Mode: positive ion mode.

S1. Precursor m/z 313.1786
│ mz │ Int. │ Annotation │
│ 55.0540 │ 54 │ C4H7+ │
│ 67.0543 │ 56 │ C5H7+ │
│ 69.0705 │ 35 │ C5H9+ │
│ 77.0389 │ 46 │ C6H5+ │
│ 79.0540 │ 35 │ C6H7+ │
│ 81.0705 │ 62 │ C6H9+ │
│ 91.0536 │ 34 │ C7H7+ │
│ 95.0853 │ 35 │ C7H11+ │
│ 105.0698 │ 100 │ C8H9+ │
│ 109.1001 │ 34 │  │
│ 119.0498 │ 47 │ C8H7O+ (C12H18O2 lost) │
│ 119.0861 │ 71 │ C9H11+ (C11H14O3 lost) │
│ 131.0839 │ 31 │  │
│ 141.0722 │ 34 │  │
│ 143.0843 │ 40 │  │
│ 145.1022 │ 51 │ C11H13+ (C9H12O3 lost) │
│ 153.0701 │ 46 │ C12H9+ (C8H16O3 lost) │
│ 155.0859 │ 47 │ C12H11+ (C8H14O3 lost) │
│ 157.1001 │ 36 │  │
│ 167.0857 │ 42 │ C13H11+ (C7H14O3 lost) │
│ 169.0993 │ 36 │  │
│ 171.1172 │ 49 │ C13H15+ (C7H10O3 lost) │
│ 173.0956 │ 38 │ C12H13O+ (C8H12O2 lost) │
│ 183.1169 │ 32 │ C14H15+ (C6H10O3 lost) │
│ 187.0748 │ 38 │ C12H11O2+ (C8H14O lost) │
│ 207.1158 │ 51 │  │
│ 209.1328 │ 33 │ C16H17+ (C4H8O3 lost) │
│ 212.1185 │ 44 │  │
Annotation: C20H25O3+; most likely C20H24O3 as [M+H]+. No structure assigned. tR 6.2 min.
Chance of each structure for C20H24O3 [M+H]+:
trenbolone acetate, CC(=O)OC1CCC2C3CCC4=CC(=O)CCC4=C3C=CC12C, p=16%
C=C(C)C1CCC(=C)C2C3=C(CC(C)C3=O)C(=O)OC(C)=CC12, p=9%
C=C(C)C1CCC(=C)C2C3=C(OC(=O)C(C)=CC12)C(C)CC3=O, p=6%
C=C(C)C1CCC(=C)C2C3=C(CC(C)(O)C3=O)C(=O)C(C)=CC12, p=4%
other, p=65%

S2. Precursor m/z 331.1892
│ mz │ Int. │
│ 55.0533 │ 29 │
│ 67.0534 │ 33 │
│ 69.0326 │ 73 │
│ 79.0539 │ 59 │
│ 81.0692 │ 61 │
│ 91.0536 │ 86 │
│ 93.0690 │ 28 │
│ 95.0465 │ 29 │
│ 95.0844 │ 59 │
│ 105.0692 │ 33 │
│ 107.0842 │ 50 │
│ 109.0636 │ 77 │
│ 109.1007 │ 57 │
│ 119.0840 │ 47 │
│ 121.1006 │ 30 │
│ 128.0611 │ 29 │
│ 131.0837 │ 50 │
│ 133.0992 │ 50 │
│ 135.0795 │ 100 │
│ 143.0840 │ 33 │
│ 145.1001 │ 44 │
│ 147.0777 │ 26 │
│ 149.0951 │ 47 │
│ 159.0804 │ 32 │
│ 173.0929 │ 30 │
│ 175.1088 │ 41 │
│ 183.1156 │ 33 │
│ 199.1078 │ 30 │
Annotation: Ion formula C20H27O4+; adduct and structure open. This scan alone may not settle the call. tR 6.2 min.

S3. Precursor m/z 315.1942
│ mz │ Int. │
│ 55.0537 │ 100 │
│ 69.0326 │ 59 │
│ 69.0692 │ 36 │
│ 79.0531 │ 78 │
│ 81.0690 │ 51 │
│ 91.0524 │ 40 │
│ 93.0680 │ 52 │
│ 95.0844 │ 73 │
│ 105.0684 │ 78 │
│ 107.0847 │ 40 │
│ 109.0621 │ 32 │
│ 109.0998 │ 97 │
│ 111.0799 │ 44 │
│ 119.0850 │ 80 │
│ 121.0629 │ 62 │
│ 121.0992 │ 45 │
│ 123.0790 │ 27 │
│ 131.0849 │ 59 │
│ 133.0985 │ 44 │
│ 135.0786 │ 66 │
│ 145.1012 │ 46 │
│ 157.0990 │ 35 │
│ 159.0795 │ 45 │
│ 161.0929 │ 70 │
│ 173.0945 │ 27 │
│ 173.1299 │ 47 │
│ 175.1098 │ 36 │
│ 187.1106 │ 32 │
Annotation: Ion formula C20H27O3+; adduct and structure open. tR 6.2 min.

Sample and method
Sample origin: Sandwithia guyanensis
Acquired on: 6520 Quadrupole Time-of-Flight LC/MS
Preparation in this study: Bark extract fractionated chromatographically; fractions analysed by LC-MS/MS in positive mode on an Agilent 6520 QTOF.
Sample metadata: material: bark; fraction: F14
Study: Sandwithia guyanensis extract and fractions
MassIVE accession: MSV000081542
